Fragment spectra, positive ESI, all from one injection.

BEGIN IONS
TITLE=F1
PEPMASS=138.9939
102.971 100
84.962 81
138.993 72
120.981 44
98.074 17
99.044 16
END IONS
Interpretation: Probably not a sample metabolite as such: calcium adduct ion, CaCH7O5+. Estimated probability 0.79. It comes off at 382 s.

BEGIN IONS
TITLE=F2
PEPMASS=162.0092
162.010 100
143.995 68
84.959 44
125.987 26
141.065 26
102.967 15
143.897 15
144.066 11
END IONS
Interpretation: Likely inorganic or metal-containing ion. Estimated probability 0.80. It comes off at 384 s.

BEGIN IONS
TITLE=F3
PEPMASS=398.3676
309.281 100 C20H37O2+ loss of C4H11NO
398.365 100 C24H48NO3+ (precursor)
296.300 19
310.289 13
162.024 12
264.890 10
379.179 10
97.101 9 C7H13+
370.838 8
333.383 8
369.376 8
314.881 7
318.134 7
295.087 7
END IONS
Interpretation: Best ion formula, uncertain: C24H48NO3+. A better scan would help confirm this. Estimated probability 0.76. It comes off at 385 s.
Candidates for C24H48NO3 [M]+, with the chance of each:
- CCCCCCCCC=CCCCCCCCC(=O)OCC[N+](C)(C)CCO 41%
- other 59%

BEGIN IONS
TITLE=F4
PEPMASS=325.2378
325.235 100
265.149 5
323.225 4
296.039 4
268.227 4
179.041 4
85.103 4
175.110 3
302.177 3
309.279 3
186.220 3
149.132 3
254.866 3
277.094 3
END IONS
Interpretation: Best ion formula, uncertain: C17H34NaO4+. Another ion of the same compound would help confirm this. It comes off at 391 s.

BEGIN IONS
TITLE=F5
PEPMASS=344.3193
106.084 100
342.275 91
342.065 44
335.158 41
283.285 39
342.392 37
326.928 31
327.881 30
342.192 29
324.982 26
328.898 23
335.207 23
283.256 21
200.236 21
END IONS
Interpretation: Best ion formula, uncertain: C20H42NO3+. A better scan would help confirm this. Some main peaks are unassigned, so the spectrum may be mixed. It comes off at 400 s.

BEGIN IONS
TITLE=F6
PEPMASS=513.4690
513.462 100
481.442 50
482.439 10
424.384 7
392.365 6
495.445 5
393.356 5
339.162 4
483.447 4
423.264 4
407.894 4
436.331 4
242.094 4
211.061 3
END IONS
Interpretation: Losses from the precursor: CH4O to 481.442. Ranked ion formulas (unconfirmed): C30H61N2O4+ 0.08. It comes off at 403 s.

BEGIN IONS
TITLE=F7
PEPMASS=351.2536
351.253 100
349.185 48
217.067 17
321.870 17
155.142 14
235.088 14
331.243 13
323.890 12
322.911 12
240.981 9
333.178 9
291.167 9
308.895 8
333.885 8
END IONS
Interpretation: Composition C19H36NaO4+; not identified further. Another ion of the same compound would help confirm this. It comes off at 404 s.

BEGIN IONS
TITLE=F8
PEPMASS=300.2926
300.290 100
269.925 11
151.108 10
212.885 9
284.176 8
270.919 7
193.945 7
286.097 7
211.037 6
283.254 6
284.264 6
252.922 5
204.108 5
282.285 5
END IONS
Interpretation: Best ion formula, uncertain: C18H38NO2+. A better scan would help confirm this. It comes off at 407 s.

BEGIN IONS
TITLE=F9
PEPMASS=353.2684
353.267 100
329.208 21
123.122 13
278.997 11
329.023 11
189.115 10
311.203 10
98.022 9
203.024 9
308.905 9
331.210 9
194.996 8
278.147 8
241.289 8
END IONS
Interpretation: Composition C19H38NaO4+; not identified further. Another ion of the same compound would help confirm this. It comes off at 427 s.

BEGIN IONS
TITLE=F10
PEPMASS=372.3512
296.295 100 C19H38NO+ loss of C3H8O2
372.346 33 C22H46NO3+ (precursor)
297.298 12
359.776 7
350.263 6
95.089 5
134.117 4 C6H16NO2+
END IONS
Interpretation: Composition C22H46NO3+; not identified further. A better scan would help confirm this. Estimated probability 0.95. It comes off at 433 s.

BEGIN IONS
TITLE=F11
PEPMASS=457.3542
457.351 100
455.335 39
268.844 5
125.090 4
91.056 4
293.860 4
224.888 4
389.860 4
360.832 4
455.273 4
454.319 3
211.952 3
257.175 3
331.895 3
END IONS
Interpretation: Best ion formula, uncertain: C26H49O6+. A better scan would help confirm this. It comes off at 437 s.

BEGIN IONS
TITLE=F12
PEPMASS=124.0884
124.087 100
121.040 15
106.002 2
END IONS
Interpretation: Best ion formula, uncertain: C6H10N3+. A better scan would help confirm this. It comes off at 451 s.

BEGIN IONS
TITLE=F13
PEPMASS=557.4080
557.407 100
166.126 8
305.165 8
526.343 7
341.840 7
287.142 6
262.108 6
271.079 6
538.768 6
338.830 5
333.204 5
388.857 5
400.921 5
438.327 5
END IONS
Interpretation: Best ion formula, uncertain: C29H58NaO8+. Another ion of the same compound would help confirm this. It comes off at 474 s.

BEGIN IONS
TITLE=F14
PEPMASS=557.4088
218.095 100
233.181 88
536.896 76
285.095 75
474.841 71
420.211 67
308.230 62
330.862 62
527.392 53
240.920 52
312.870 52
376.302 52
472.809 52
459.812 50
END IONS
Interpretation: Best ion formula, uncertain: C29H58NaO8+. Another ion of the same compound would help confirm this. It comes off at 475 s.

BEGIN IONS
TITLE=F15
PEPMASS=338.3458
338.343 100 C22H44NO+ (precursor)
321.312 21 C22H41O+ loss of NH3
322.326 8
303.301 8 C22H39+ loss of H2O + NH3
107.089 7
251.234 6 C17H31O+ loss of C5H13N
114.089 6
279.303 6 C20H39+ loss of C2H5NO
200.867 5
142.126 5
233.092 5
139.115 4
320.355 4
163.913 4
END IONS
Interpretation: Composition C22H44NO+; not identified further. A better scan would help confirm this. Estimated probability 0.96. It comes off at 503 s.

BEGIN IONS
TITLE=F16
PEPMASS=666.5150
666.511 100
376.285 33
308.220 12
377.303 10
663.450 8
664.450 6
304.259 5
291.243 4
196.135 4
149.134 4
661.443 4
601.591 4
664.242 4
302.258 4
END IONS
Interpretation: Not annotated. It comes off at 505 s.

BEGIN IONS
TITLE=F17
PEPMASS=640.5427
640.536 100 C34H74NO9+ (precursor)
623.514 17 C34H71O9+ loss of NH3
177.111 12
133.086 9
624.508 9 C33H70NO9+ loss of CH4
334.274 5 C21H36NO2+
177.150 3 C9H21O3+
155.181 3 C11H23+
392.279 3
438.823 3
371.234 3
198.154 3
113.134 3 C8H17+
133.110 3
END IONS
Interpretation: Best ion formula, uncertain: C34H74NO9+. A better scan would help confirm this. Estimated probability 0.62. It comes off at 510 s.

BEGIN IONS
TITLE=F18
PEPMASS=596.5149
596.511 100 C32H70NO8+ (precursor)
579.483 61 C32H67O8+ loss of NH3
580.486 26
177.111 11
133.086 8
283.178 6
111.118 5 C8H15+
118.093 4
332.264 4
581.494 4
135.090 3
296.297 3 C19H38NO+
131.068 3
242.865 3
END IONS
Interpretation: Likely formula C32H66O8 ([M+NH4]+, ion C32H70NO8+). Class: Organooxygen compounds. A better scan would help confirm this. Estimated probability 0.88. It comes off at 510 s.
Candidates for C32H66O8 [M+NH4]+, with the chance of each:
- CCCCCCCCCCCCCCCCCCOCCOCCOCCOCCOCCOCCOCCO 43%
- other 57%

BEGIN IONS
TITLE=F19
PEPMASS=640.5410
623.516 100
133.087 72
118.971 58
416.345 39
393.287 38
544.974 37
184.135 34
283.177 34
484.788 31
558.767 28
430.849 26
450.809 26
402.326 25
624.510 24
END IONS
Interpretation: Best ion formula, uncertain: C34H74NO9+. A better scan would help confirm this. It comes off at 511 s.

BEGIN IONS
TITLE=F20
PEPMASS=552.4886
535.455 100 C30H63O7+ loss of NH3
552.483 94 C30H66NO7+ (precursor)
536.461 30
133.085 13
177.112 11
341.343 9
284.193 9
283.175 9 C12H27O7+
405.758 7
134.097 7
532.356 6
117.100 5
515.709 5
85.104 5
END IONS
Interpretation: Likely formula C30H62O7 ([M+NH4]+, ion C30H66NO7+). A better scan would help confirm this. Estimated probability 0.79. It comes off at 511 s.
Candidates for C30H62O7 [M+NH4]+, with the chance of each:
- CCCCCCCCCCCCCCCCCCOCCOCCOCCOCCOCCOCCO 35%
- other 65%

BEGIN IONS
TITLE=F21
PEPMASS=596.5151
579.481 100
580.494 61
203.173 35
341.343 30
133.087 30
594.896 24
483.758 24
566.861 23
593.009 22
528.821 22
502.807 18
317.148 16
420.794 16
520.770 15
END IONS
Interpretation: Composition C32H70NO8+; not identified further. A better scan would help confirm this. It comes off at 513 s.

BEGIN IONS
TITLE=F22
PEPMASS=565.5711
310.311 100 C20H40NO+
282.282 60 C18H36NO+
283.286 50
497.004 23
281.297 20 C18H37N2+
336.855 15
300.885 14
399.966 14
471.825 14
362.821 13
300.316 12
278.852 12
285.267 11
561.394 11
END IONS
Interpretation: Tentatively N-[2-(hexadecanoylamino)ethyl]octadecanamide, CCCCCCCCCCCCCCCCCC(=O)NCCNC(=O)CCCCCCCCCCCCCCC or a related isomer (C36H72N2O2, [M+H]+). A better scan would help confirm this. Estimated probability 0.68. It comes off at 516 s.
Candidates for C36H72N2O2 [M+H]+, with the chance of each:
- N-[2-(hexadecanoylamino)ethyl]octadecanamide, CCCCCCCCCCCCCCCCCC(=O)NCCNC(=O)CCCCCCCCCCCCCCC 68%
- other 32%

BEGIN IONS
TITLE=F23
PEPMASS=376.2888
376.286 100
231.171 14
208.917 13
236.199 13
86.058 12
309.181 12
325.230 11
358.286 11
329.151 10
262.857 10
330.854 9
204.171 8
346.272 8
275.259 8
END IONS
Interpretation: Best ion formula, uncertain: C23H38NO3+. A better scan would help confirm this. It comes off at 519 s.

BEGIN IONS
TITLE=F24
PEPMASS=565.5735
282.279 100 C18H36NO+
565.569 55 C36H73N2O2+ (precursor)
310.311 45 C20H40NO+
283.278 31
281.298 22 C18H37N2+
309.320 14
311.314 11
328.340 11
536.735 9
283.172 9
498.816 9
218.999 9
278.163 9
346.837 9
END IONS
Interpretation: Tentatively N-[2-(hexadecanoylamino)ethyl]octadecanamide, CCCCCCCCCCCCCCCCCC(=O)NCCNC(=O)CCCCCCCCCCCCCCC or a related isomer (C36H72N2O2, [M+H]+). A better scan would help confirm this. Estimated probability 0.58. It comes off at 520 s.
Candidates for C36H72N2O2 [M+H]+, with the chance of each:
- N-[2-(hexadecanoylamino)ethyl]octadecanamide, CCCCCCCCCCCCCCCCCC(=O)NCCNC(=O)CCCCCCCCCCCCCCC 58%
- other 42%

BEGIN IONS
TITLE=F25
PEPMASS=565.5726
282.278 100 C18H36NO+
565.566 86 C36H73N2O2+ (precursor)
310.312 81 C20H40NO+
309.325 28 C20H41N2+
311.319 23
281.296 21 C18H37N2+
328.338 19
259.168 18
283.285 18
226.955 16
313.251 16
299.306 16 C18H39N2O+
505.453 15
475.818 14
END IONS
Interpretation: Tentatively N-[2-(hexadecanoylamino)ethyl]octadecanamide, CCCCCCCCCCCCCCCCCC(=O)NCCNC(=O)CCCCCCCCCCCCCCC or a related isomer (C36H72N2O2, [M+H]+). A better scan would help confirm this. Estimated probability 0.68. It comes off at 528 s.
Candidates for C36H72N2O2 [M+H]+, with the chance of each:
- N-[2-(hexadecanoylamino)ethyl]octadecanamide, CCCCCCCCCCCCCCCCCC(=O)NCCNC(=O)CCCCCCCCCCCCCCC 68%
- other 32%

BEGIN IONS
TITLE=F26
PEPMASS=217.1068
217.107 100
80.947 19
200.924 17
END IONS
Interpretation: Likely inorganic or metal-containing ion. A better scan would help confirm this. Estimated probability 0.78. It comes off at 530 s.

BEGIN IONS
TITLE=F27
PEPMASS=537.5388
282.279 100 C18H36NO+
537.533 55 C34H69N2O2+ (precursor)
281.299 35
283.281 21
299.312 13
404.968 5
467.746 5
222.087 5
85.102 4 C6H13+
311.287 4
303.145 4
163.114 3
256.269 3
367.271 3
END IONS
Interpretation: Tentatively N-[2-(hexadecanoylamino)ethyl]hexadecanamide, CCCCCCCCCCCCCCCC(=O)NCCNC(=O)CCCCCCCCCCCCCCC or a related isomer (C34H68N2O2, [M+H]+). A better scan would help confirm this. Estimated probability 0.58. It comes off at 531 s.
Candidates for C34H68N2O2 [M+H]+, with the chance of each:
- N-[2-(hexadecanoylamino)ethyl]hexadecanamide, CCCCCCCCCCCCCCCC(=O)NCCNC(=O)CCCCCCCCCCCCCCC 58%
- other 42%

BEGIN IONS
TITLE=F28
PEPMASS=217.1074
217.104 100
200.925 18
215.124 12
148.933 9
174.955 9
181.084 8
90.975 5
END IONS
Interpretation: Likely inorganic or metal-containing ion. A better scan would help confirm this. Estimated probability 0.63. It comes off at 534 s.

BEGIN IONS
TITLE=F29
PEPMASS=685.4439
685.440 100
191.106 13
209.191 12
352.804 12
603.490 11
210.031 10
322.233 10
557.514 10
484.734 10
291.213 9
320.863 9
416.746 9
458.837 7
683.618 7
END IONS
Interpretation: Best ion formula, uncertain: C42H63NaO4P+. Another ion of the same compound would help confirm this. It comes off at 535 s.

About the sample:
Organism: Homo sapiens
Instrument: maXis
Extract: ethanol-water 1:1
Method: C18 reverse phase, ESI positive, maXis
Clinical group: healthy
Material: facial skin swab
Data set: Shiseido skin samples
Keywords: skin, beauty products
Repository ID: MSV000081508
